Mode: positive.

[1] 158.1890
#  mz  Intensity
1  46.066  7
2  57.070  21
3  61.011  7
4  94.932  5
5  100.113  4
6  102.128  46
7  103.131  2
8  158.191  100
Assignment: Likely formula C10H23N ([M+H]+, ion C10H24N+). Elutes at 910 s.
Peaks:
  m/z 46.066 C2H8N+
  m/z 57.070 C4H9+
  m/z 100.113 C6H14N+ loss of C4H10
  m/z 102.128 C6H16N+ loss of C4H8
  m/z 158.191 C10H24N+ (precursor)
Candidates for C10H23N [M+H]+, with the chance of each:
  N-butyl-N-ethylbutan-1-amine, CCCCN(CC)CCCC, p=0.08
  N,N-dipropylbutan-1-amine, CCCCN(CCC)CCC, p=0.06
  other, p=0.86

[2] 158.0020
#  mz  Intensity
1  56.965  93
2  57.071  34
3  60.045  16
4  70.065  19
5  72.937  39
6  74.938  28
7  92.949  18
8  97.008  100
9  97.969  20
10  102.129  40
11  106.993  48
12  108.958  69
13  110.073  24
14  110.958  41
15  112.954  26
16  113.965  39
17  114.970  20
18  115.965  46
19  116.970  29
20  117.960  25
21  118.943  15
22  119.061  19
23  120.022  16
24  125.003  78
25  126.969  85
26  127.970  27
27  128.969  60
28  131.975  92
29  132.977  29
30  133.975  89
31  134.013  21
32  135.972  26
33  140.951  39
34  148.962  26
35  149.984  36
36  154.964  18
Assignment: Likely inorganic or metal-containing ion. Elutes at 959 s.

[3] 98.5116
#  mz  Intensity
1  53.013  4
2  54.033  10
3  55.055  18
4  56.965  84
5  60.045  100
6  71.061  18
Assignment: No formula scored well. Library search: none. Elutes at 945 s.

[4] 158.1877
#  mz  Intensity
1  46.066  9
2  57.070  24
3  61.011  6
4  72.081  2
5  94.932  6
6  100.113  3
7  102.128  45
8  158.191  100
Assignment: Likely formula C10H23N ([M+H]+, ion C10H24N+). Elutes at 884 s.
Peaks:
  m/z 46.066 C2H8N+
  m/z 57.070 C4H9+
  m/z 72.081 C4H10N+ loss of C6H14
  m/z 100.113 C6H14N+ loss of C4H10
  m/z 102.128 C6H16N+ loss of C4H8
  m/z 158.191 C10H24N+ (precursor)
Candidates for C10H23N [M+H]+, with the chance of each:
  N-butyl-N-ethylbutan-1-amine, CCCCN(CC)CCCC, p=0.08
  N,N-dipropylbutan-1-amine, CCCCN(CCC)CCC, p=0.06
  other, p=0.86

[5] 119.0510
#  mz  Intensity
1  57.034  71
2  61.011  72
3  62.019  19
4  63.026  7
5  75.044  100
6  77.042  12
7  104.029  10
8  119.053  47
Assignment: Composition C5H11OS+; not identified further. Class: Organooxygen compounds. Elutes at 865 s.
Peaks:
  m/z 57.034 C3H5O+ loss of C2H6S
  m/z 61.011 C2H5S+ loss of C3H6O
  m/z 63.026 C2H7S+ loss of C3H4O
  m/z 77.042 C3H9S+ loss of C2H2O
  m/z 119.053 C5H11OS+ (precursor)

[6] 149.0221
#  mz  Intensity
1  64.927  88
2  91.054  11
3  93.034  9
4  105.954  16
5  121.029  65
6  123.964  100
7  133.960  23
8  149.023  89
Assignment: Composition C8H5O3+; not identified further. Some main peaks are unassigned, so the spectrum may be mixed. Elutes at 921 s.

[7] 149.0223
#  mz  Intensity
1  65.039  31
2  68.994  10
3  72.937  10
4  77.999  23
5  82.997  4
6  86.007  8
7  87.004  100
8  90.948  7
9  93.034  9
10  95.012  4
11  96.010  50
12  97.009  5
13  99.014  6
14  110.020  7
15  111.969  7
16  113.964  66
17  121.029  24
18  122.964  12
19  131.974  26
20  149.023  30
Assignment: Best ion formula, uncertain: C8H5O3+. Some main peaks are unassigned, so the spectrum may be mixed. Elutes at 950 s.

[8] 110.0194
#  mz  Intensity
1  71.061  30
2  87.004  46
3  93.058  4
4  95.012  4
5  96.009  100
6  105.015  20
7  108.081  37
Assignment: Reads as magnesium adduct ion (MgC2H4N3O+). A better scan would help confirm this. Elutes at 951 s.

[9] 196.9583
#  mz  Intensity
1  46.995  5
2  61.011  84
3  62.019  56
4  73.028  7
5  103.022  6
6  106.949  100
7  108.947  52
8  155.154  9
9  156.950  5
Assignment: No formula scored well. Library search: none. Elutes at 909 s.

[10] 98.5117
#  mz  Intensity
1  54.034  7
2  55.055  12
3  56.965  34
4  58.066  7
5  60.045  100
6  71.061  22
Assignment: No formula scored well. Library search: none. Elutes at 947 s.

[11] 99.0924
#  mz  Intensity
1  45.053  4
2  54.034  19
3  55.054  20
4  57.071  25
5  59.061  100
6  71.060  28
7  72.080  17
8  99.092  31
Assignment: Likely formula C5H10N2 ([M+H]+, ion C5H11N2+). Elutes at 918 s.
Peaks:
  m/z 54.034 C3H4N+ loss of C2H7N
  m/z 55.054 C4H7+ loss of CH4N2
  m/z 57.071 C4H9+ loss of CH2N2
  m/z 59.061 C2H7N2+ loss of C3H4
  m/z 71.060 C3H7N2+ loss of C2H4
  m/z 72.080 C4H10N+ loss of HCN
  m/z 99.092 C5H11N2+ (precursor)

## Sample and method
Species: Taonia atomaria
Mass spectrometer: LCMS-qTOF
Preparation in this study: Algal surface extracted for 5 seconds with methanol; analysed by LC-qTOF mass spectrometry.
Material: algal surface extract
Extract: methanol, 5 s surface rinse
Title: Taonia atomaria COHESION project surface extract
